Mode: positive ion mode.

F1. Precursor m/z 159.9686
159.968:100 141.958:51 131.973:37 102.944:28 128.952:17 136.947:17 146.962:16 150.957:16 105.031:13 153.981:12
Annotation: Neutral losses: H2O to 141.958, CO to 131.973. No formula scored well. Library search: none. tR 0.7 min.

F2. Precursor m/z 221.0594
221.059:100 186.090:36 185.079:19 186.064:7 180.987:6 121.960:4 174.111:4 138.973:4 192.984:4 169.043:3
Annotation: Composition C10H10ClN4+; not identified further. A better scan would help confirm this. tR 1.3 min.

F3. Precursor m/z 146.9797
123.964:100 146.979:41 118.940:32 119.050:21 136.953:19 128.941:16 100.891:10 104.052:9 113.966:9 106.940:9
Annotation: Reads as inorganic or metal-containing ion. A better scan would help confirm this. tR 1.0 min.

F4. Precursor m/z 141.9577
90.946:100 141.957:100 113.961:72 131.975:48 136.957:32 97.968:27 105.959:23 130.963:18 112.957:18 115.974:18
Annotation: Reads as inorganic or metal-containing ion. tR 0.5 min.

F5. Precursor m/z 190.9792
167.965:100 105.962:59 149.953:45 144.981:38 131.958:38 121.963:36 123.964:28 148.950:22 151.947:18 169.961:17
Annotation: Reads as inorganic or metal-containing ion. A better scan would help confirm this. tR 0.6 min.

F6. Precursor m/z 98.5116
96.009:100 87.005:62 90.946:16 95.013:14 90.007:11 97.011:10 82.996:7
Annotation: No formula scored well. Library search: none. tR 0.8 min.

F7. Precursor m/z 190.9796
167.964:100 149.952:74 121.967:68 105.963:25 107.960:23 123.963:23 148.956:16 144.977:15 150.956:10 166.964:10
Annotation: Reads as inorganic or metal-containing ion. tR 0.6 min.

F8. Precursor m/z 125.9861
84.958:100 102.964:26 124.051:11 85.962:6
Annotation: Reads as inorganic or metal-containing ion. tR 0.3 min.

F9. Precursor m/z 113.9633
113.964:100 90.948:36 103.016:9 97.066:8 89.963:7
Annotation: Reads as inorganic or metal-containing ion. A better scan would help confirm this. tR 0.6 min.

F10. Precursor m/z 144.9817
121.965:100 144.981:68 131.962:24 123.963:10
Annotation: Reads as inorganic or metal-containing ion. tR 1.1 min.

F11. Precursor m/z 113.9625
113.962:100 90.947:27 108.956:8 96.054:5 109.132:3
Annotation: Reads as inorganic or metal-containing ion. A better scan would help confirm this. tR 0.5 min.

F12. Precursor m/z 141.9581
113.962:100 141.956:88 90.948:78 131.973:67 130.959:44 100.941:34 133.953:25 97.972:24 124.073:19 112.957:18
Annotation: Reads as inorganic or metal-containing ion. A better scan would help confirm this. tR 0.6 min.

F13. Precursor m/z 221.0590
221.058:100[C10H10ClN4+ precursor] 186.090:45 185.080:11[C10H9N4+ (HCl lost)] 169.069:5 194.074:3 187.094:3 186.043:3 157.973:2 159.964:2 119.947:2
Annotation: C10H10ClN4+; most likely C10H9ClN4 as [M+H]+. No structure assigned. A better scan would help confirm this. tR 1.3 min.
Chance of each structure for C10H9ClN4 [M+H]+: 4-N-(5-chloropyrimidin-2-yl)benzene-1,4-diamine, Nc1ccc(Nc2ncc(Cl)cn2)cc1, p=24% | Nc1ccc(Nc2nccc(Cl)n2)cc1 (in silico), p=11% | 4-N-(6-chloropyridazin-3-yl)benzene-1,4-diamine, Nc1ccc(Nc2ccc(Cl)nn2)cc1, p=3% | none of these, p=62%

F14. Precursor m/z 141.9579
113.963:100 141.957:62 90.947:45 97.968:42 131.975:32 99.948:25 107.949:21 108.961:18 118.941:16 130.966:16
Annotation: Reads as inorganic or metal-containing ion. tR 1.1 min.

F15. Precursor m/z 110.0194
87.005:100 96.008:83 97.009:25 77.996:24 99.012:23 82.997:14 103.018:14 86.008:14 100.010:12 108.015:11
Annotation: Likely magnesium adduct ion: MgC2H7O2Na+. tR 0.9 min.

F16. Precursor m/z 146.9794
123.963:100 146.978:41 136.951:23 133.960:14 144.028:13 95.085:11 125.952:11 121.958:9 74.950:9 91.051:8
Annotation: Reads as inorganic or metal-containing ion. A better scan would help confirm this. tR 1.0 min.

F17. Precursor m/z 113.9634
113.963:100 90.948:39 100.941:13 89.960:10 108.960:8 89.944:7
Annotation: Reads as inorganic or metal-containing ion. A better scan would help confirm this. tR 0.5 min.

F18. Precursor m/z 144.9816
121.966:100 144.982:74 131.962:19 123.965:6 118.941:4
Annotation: Reads as inorganic or metal-containing ion. tR 1.1 min.

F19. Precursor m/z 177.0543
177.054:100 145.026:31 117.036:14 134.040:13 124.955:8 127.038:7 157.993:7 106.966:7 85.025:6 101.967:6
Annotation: C10H9O3+; most likely C10H8O3 as [M+H]+. No structure assigned. tR 0.4 min.

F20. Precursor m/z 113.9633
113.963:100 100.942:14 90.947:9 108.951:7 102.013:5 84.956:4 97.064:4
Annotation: Likely iron adduct ion: FeC2H4NO+. A better scan would help confirm this. tR 1.2 min.

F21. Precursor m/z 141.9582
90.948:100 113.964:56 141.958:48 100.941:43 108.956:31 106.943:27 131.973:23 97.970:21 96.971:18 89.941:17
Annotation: Reads as inorganic or metal-containing ion. A better scan would help confirm this. tR 0.4 min.

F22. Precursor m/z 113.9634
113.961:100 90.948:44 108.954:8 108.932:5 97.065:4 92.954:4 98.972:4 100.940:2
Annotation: Likely iron adduct ion: FeC2H4NO+. A better scan would help confirm this. tR 1.2 min.

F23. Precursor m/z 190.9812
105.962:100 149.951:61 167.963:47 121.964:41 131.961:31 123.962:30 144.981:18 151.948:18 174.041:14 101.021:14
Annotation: Reads as inorganic or metal-containing ion. tR 0.6 min.

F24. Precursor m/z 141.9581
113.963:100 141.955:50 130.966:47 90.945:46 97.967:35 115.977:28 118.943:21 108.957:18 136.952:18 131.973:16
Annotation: Reads as inorganic or metal-containing ion. tR 1.1 min.

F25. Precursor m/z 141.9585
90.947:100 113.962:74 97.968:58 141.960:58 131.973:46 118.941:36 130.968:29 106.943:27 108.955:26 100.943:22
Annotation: Reads as inorganic or metal-containing ion. tR 0.4 min.

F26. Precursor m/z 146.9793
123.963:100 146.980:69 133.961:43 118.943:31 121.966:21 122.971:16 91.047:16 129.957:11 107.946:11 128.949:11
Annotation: Reads as inorganic or metal-containing ion. tR 1.0 min.

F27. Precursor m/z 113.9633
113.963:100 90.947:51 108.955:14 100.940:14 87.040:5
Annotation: Likely iron adduct ion: FeC2H4NO+. A better scan would help confirm this. tR 1.1 min.

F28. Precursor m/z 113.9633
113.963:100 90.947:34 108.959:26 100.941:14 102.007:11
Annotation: Reads as inorganic or metal-containing ion. tR 0.5 min.

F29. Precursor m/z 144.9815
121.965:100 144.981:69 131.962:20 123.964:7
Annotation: Reads as inorganic or metal-containing ion. tR 1.1 min.

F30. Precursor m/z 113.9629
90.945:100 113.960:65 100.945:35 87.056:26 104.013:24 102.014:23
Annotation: Reads as inorganic or metal-containing ion. A better scan would help confirm this. tR 0.6 min.

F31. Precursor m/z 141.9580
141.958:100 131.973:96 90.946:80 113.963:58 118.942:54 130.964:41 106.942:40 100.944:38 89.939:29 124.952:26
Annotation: Reads as inorganic or metal-containing ion. tR 0.6 min.

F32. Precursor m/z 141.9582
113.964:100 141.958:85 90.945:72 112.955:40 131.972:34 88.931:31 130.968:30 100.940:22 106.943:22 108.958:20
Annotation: Reads as inorganic or metal-containing ion. A better scan would help confirm this. tR 0.4 min.

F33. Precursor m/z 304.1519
286.140:100[C15H21NNaO3+ (H2O lost)] 185.093:68[C11H14NaO+] 304.151:56[C15H23NNaO4+ precursor] 264.959:25 174.965:19 287.981:16 114.057:16 141.102:15 177.055:14[C10H9O3+] 185.953:14
Annotation: Best ion formula, uncertain: C15H23NNaO4+. tR 0.3 min.

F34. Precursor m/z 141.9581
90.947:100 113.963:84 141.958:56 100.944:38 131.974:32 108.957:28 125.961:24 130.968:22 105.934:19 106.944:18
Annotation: Reads as inorganic or metal-containing ion. tR 0.5 min.

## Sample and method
Organism: Citrus sinensis
Mass spectrometer: maXis 4G
Preparation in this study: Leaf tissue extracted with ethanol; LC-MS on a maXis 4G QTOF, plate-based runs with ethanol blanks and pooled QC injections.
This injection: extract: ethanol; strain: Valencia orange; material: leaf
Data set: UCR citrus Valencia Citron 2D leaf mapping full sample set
